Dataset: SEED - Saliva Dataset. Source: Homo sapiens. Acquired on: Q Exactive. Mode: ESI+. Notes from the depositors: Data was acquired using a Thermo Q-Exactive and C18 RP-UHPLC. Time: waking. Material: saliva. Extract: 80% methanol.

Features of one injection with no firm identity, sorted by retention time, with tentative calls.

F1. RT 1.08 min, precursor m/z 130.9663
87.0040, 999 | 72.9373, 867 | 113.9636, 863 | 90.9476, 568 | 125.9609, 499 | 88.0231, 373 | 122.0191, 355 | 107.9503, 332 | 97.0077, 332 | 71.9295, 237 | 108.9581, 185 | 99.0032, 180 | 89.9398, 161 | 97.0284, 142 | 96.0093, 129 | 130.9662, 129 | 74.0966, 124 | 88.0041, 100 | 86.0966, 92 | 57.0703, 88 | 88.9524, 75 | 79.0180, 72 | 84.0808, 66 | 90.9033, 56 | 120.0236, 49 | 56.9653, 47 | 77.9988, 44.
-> Probably not a sample metabolite as such: iron adduct ion, FeC2H5NO2+. (p = 0.97)

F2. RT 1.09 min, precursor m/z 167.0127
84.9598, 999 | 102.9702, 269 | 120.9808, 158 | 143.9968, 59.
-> Likely inorganic or metal-containing ion. (p = 0.80)

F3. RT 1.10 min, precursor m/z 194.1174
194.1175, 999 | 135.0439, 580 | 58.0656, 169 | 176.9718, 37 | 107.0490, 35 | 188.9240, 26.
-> Precursor loses C3H9N to 135.0439. Tentatively (4-carboxyphenyl)methyl-trimethylazanium, C[N+](C)(C)Cc1ccc(C(=O)O)cc1 (C11H16NO2, [M]+). (p = 0.56).
Chance of each structure for C11H16NO2 [M]+: (4-carboxyphenyl)methyl-trimethylazanium, C[N+](C)(C)Cc1ccc(C(=O)O)cc1 (0.56) | (3-carboxyphenyl)methyl-trimethylazanium, C[N+](C)(C)Cc1cccc(C(=O)O)c1 (0.06) | none of these (0.38)

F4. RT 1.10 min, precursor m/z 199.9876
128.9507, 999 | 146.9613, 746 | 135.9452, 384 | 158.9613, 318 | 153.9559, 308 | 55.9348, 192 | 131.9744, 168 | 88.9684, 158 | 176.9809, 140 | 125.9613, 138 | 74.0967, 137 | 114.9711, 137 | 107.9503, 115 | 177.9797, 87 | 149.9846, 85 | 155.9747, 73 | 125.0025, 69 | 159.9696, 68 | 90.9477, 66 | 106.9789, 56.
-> Likely inorganic or metal-containing ion. (p = 0.80)

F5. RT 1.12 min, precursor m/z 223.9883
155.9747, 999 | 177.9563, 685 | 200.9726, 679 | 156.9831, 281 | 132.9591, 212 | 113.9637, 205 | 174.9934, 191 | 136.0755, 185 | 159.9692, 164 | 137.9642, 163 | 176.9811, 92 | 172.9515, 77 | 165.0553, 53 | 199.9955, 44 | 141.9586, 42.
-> Likely inorganic or metal-containing ion. (p = 0.80)

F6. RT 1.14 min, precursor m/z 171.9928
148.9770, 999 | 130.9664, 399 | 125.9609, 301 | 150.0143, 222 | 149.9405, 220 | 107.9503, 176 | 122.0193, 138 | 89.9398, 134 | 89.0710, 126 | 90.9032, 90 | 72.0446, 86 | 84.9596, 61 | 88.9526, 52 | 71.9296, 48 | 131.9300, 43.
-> Likely inorganic or metal-containing ion. (p = 0.80)

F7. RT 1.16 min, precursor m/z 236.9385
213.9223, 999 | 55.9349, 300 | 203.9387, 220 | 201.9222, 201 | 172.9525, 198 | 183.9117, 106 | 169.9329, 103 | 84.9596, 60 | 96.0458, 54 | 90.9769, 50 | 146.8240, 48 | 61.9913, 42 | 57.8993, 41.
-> Likely inorganic or metal-containing ion. (p = 0.80)

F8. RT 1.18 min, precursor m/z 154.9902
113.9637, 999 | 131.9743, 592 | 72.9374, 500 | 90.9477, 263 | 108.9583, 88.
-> Likely inorganic or metal-containing ion. (p = 0.80)

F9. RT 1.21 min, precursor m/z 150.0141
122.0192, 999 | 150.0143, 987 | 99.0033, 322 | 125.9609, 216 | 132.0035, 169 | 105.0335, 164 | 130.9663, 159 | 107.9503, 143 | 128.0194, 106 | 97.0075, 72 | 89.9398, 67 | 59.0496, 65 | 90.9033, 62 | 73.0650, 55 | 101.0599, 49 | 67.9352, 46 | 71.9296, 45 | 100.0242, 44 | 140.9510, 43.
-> Precursor loses H2O to 132.0035, CO to 122.0192. No confident formula. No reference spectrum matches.

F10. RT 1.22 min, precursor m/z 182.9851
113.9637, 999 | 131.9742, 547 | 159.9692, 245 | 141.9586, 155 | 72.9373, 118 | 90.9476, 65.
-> Likely inorganic or metal-containing ion. (p = 0.80)

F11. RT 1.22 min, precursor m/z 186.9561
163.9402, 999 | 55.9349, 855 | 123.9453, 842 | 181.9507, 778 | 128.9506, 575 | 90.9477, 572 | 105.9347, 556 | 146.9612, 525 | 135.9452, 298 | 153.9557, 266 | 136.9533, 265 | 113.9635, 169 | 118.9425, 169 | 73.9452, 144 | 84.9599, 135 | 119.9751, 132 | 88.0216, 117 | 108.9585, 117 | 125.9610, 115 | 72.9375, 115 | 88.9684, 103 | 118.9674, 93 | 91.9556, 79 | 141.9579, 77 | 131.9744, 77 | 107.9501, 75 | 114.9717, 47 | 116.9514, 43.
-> Likely inorganic or metal-containing ion. (p = 0.80)

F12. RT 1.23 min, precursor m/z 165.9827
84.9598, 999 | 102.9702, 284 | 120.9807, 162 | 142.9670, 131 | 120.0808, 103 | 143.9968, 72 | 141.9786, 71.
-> Likely inorganic or metal-containing ion. (p = 0.80)

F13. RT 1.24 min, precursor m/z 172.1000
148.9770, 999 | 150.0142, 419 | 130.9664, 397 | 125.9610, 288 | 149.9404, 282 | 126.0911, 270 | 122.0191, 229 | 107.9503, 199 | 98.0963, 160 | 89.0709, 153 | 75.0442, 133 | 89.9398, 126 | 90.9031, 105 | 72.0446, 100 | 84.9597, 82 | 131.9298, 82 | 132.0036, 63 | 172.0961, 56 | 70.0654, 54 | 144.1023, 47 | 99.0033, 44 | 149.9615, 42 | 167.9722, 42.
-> No confident formula. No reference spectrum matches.

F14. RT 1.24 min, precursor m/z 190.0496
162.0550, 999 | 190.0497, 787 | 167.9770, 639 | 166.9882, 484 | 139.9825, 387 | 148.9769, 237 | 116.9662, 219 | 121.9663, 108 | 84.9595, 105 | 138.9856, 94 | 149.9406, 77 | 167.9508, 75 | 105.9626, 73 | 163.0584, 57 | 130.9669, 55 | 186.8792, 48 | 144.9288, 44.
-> Precursor loses CO to 162.0550. Likely Kynurenic acid, O=C(O)c1cc(=O)c2ccccc2[nH]1 (C10H7NO3, [M+H]+). Much of the strong signal is not assigned to this ion.

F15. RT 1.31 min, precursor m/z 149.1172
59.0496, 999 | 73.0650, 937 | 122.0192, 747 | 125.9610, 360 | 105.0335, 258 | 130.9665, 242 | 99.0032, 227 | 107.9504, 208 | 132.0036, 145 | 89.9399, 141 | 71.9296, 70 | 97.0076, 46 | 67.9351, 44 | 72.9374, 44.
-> Likely formula C7H16O3 ([M+H]+, ion C7H17O3+).

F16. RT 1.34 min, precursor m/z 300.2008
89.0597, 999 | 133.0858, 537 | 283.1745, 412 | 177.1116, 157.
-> Precursor loses NH3 to 283.1745. Tentatively Hexaethylene glycol, OCCOCCOCCOCCOCCOCCO (C12H26O7, [M+NH4]+). Class: Organooxygen compounds. (p = 0.62).
Chance of each structure for C12H26O7 [M+NH4]+: Hexaethylene glycol, OCCOCCOCCOCCOCCOCCO (0.62) | none of these (0.38)

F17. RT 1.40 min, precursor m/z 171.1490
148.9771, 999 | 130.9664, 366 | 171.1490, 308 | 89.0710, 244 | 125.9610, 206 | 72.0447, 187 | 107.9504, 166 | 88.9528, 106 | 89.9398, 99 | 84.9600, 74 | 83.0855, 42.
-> Ion formula probably C9H19N2O+.

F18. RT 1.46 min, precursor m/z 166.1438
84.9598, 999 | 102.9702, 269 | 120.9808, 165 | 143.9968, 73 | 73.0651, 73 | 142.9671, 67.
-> Likely formula C7H16O3 ([M+NH4]+, ion C7H20NO3+). Much of the strong signal is not assigned to this ion.

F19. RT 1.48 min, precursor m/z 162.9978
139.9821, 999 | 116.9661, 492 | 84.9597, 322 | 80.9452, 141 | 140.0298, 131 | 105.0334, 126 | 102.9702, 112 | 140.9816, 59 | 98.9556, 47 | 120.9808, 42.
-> Likely inorganic or metal-containing ion. A better scan would help confirm this. (p = 0.74)
